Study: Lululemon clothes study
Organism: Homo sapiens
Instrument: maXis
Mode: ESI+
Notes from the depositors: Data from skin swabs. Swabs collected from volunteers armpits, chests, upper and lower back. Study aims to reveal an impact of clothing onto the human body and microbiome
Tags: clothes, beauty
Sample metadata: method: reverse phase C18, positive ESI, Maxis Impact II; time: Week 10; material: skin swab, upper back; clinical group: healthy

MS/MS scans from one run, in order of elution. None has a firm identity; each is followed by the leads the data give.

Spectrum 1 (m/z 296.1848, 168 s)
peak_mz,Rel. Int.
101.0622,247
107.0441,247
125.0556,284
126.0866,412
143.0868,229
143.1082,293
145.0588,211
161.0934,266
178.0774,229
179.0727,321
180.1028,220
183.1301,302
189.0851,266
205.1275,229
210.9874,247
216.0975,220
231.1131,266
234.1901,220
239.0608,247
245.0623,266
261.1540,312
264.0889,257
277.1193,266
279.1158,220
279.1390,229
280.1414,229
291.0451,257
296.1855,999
Best ion formula, uncertain: C16H26NO4+. This scan alone may not settle the call. Much of the strong signal is not assigned to this ion.

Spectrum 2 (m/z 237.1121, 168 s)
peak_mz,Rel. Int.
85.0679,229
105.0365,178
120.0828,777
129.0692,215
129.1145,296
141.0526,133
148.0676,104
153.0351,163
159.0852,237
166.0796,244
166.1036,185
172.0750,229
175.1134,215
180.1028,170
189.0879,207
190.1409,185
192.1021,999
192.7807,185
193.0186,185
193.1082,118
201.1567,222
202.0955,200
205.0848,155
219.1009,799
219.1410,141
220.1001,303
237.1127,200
Losses from the precursor: H2O to 219.1009, CH4O to 205.0848. Formula: undetermined. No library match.

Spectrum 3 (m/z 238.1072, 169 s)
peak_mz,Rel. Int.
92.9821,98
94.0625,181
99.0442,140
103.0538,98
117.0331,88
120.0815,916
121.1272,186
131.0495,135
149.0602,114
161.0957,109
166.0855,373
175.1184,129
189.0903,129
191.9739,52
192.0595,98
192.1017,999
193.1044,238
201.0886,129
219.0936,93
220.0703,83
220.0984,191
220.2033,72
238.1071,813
[M+H]+ of C12H15NO4; best candidate, uncertain: N-lactoyl-phenylalanine, CC(O)C(=O)NC(Cc1ccccc1)C(=O)O. Likely class: Carboxylic acids and derivatives.
Candidates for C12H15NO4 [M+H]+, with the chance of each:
- N-lactoyl-phenylalanine, CC(O)C(=O)NC(Cc1ccccc1)C(=O)O (57%)
- 3-hydroxypropionyl phenylalanine, O=C(CCO)NC(Cc1ccccc1)C(=O)O (7%)
- something else (36%)
Peak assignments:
- 99.0442 C5H7O2+
- 103.0538 C8H7+
- 117.0331 C8H5O+
- 120.0815 C8H10N+
- 131.0495 C9H7O+
- 149.0602 C9H9O2+ (C3H7NO2 lost)
- 161.0957 C11H13O+ (CH3NO3 lost)
- 166.0855 C9H12NO2+ (C3H4O2 lost)
- 192.1017 C11H14NO2+ (CH2O2 lost)
- 220.0984 C12H14NO3+ (H2O lost)
- 238.1071 precursor

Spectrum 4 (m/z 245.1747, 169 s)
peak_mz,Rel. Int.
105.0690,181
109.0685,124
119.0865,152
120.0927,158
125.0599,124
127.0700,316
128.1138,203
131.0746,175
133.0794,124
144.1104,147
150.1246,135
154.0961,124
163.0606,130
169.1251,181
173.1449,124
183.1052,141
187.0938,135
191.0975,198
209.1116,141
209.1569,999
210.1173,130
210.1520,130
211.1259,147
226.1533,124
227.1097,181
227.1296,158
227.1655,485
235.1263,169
Best ion formula, uncertain: C13H25O4+. This scan alone may not settle the call. Much of the strong signal is not assigned to this ion.

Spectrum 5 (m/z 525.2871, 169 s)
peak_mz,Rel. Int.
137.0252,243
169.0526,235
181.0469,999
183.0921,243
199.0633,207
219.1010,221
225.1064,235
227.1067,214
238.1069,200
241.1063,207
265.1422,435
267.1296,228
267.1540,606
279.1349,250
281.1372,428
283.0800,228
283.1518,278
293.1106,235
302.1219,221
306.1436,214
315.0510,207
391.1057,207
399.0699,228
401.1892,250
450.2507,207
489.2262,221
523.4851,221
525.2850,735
[M+Na]+ of C22H46O12, probably undecaethylene glycol, OCCOCCOCCOCCOCCOCCOCCOCCOCCOCCOCCO. This ion alone may not settle the call.
Peak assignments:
- 137.0252 C7H5O3+
- 315.0510 C7H16NaO12+
- 525.2850 precursor

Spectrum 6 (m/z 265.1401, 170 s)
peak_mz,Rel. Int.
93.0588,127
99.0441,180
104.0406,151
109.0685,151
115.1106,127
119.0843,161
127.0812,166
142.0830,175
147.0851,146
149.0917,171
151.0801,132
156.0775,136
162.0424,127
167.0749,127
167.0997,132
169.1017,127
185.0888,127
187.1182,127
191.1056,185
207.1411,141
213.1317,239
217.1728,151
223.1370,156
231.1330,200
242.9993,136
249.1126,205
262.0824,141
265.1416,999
Best ion formula, uncertain: C13H22NaO4+. This ion alone may not settle the call. Much of the strong signal is not assigned to this ion.

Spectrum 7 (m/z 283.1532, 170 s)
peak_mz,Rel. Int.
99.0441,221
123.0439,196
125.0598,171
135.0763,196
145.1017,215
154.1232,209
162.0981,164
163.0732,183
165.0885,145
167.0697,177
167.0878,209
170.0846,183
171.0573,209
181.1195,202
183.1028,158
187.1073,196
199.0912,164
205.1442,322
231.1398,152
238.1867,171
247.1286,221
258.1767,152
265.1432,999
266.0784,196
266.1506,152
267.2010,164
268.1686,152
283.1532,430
Best ion formula, uncertain: C15H23O5+. Much of the strong signal is not assigned to this ion.

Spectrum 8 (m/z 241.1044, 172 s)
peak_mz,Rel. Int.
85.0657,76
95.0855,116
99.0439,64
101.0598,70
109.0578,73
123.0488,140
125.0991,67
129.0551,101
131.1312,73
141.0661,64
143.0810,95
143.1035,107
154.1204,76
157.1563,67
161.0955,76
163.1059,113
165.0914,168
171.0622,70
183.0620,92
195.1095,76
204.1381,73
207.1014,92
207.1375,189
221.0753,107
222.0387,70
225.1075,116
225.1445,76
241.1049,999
Best ion formula, uncertain: C10H18NaO5+. This ion alone may not settle the call.

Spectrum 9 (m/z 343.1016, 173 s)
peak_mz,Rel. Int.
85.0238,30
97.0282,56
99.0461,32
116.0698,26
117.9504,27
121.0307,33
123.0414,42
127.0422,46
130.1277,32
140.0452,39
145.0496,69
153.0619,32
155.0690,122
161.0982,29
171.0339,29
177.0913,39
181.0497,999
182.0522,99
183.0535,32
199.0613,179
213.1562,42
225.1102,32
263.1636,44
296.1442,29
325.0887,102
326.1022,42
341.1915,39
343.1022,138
C15H19O9+; most likely C15H18O9 as [M+H]+. No structure assigned.
Peak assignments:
- 97.0282 C5H5O2+
- 145.0496 C6H9O4+
- 155.0690 C8H11O3+
- 181.0497 C9H9O4+
- 199.0613 C9H11O5+
- 325.0887 C15H17O8+ (H2O lost)
- 343.1022 precursor

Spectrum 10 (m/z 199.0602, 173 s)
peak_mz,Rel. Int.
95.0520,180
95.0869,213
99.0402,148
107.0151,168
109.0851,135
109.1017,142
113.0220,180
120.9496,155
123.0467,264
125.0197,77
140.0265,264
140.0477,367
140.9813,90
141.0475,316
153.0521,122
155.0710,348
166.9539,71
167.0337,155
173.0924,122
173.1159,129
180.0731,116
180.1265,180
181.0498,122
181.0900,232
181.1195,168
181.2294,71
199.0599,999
[M+H]+ of C9H10O5; best candidate, uncertain: Syringic acid, COc1cc(C(=O)O)cc(OC)c1O.

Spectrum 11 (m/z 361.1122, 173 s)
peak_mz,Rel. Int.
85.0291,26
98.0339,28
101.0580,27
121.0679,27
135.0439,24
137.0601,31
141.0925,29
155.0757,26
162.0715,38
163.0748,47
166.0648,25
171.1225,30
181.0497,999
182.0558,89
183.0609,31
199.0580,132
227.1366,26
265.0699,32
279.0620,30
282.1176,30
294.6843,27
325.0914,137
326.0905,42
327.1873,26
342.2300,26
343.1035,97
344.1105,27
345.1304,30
C15H21O10+; most likely C15H20O10 as [M+H]+. No structure assigned.
Candidates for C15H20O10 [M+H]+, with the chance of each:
- COc1cc(C(=O)OCC2OC(O)C(O)C(O)C2O)cc(OC)c1O (29%)
- something else (71%)
Peak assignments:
- 163.0748 C10H11O2+
- 181.0497 C9H9O4+
- 199.0580 C9H11O5+
- 325.0914 C15H17O8+ (2 H2O lost)
- 343.1035 C15H19O9+ (H2O lost)

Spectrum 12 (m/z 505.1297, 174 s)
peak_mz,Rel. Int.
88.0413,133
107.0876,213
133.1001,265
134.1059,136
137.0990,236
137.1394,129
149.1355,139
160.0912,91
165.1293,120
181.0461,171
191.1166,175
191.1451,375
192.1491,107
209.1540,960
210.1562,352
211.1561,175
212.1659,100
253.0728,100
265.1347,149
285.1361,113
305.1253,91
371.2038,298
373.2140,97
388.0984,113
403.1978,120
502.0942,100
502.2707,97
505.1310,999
Ion formula C22H26NaO12+; adduct and structure open. This ion alone may not settle the call.

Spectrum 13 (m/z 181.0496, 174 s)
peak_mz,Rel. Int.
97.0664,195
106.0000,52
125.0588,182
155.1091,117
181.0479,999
C9H9O4+; most likely C9H8O4 as [M+H]+. No structure assigned.
Candidates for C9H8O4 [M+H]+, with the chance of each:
- (5-methyl-3,4-dioxocyclohexa-1,5-dien-1-yl)methyl formate, CC1=CC(COC=O)=CC(=O)C1=O (28%)
- 3,8-dimethyl-1,6-dioxaspiro[4.4]nona-3,8-diene-2,7-dione, CC1=CC2(C=C(C)C(=O)O2)OC1=O (11%)
- 8-methyl-4,10-dioxatricyclo[5.2.1.02,6]dec-8-ene-3,5-dione, CC1=CC2OC1C1C(=O)OC(=O)C21 (10%)
- CC1=C2C(=O)OCC23C=COC3O1 (4%)
- something else (47%)
Peak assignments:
- 97.0664 C6H9O+ (C3O3 lost)
- 125.0588 C7H9O2+ (C2O2 lost)
- 181.0479 precursor

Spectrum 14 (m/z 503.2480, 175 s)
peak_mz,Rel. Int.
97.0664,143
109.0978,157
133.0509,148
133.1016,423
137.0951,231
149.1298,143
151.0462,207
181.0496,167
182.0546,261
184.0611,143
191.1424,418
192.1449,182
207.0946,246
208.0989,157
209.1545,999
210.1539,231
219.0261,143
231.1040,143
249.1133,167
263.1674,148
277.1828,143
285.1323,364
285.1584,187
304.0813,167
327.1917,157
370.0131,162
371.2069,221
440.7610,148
[M+H]+ of C24H38O11; a weak lead is Eriojaposide A, CC1=CC(=O)CC(C)(C)C1C=CC(C)OC1OC(COC2OCC(O)C(O)C2O)C(O)C(O)C1O or something close to it.
Candidates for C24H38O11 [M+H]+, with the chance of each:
- Eriojaposide A, CC1=CC(=O)CC(C)(C)C1C=CC(C)OC1OC(COC2OCC(O)C(O)C2O)C(O)C(O)C1O (31%)
- CC1=CC(=O)CC(C)(C)C1C=CC(C)OC1OC(CO)C(O)C(O)C1OC1OCC(O)(CO)C1O (12%)
- 3-Oxo-alpha-ionol 9-[apiosyl-(1->6)-glucoside], CC1=CC(=O)CC(C)(C)C1C=CC(C)OC1OC(COC2OCC(O)(CO)C2O)C(O)C(O)C1O (4%)
- CC1=CC(=O)CC(C)(C)C1=CCC(C)OC1OC(COC2OCC(O)C(O)C2O)C(O)C(O)C1O (3%)
- CC1=CC(=O)CC(C)(C)C1C=CC(C)OC1OC(COC2OC(CO)C(O)C2O)C(O)C(O)C1O (3%)
- something else (47%)
Peak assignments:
- 97.0664 C6H9O+
- 133.0509 C5H9O4+
- 133.1016 C10H13+
- 137.0951 C9H13O+
- 181.0496 C9H9O4+
- 191.1424 C13H19O+
- 209.1545 C13H21O2+
- 231.1040 C14H15O3+
- 249.1133 C14H17O4+
- 263.1674 C16H23O3+
- 277.1828 C17H25O3+
- 285.1323 C14H21O6+
- 371.2069 C19H31O7+

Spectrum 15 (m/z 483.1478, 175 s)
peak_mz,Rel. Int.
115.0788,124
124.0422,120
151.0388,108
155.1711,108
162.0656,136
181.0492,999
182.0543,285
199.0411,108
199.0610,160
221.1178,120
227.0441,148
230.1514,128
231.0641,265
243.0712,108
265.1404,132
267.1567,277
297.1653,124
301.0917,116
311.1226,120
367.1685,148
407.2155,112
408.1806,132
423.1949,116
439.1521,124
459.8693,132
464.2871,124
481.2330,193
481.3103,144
Ion formula C22H27O12+; adduct and structure open. This scan alone may not settle the call. Much of the strong signal is not assigned to this ion.
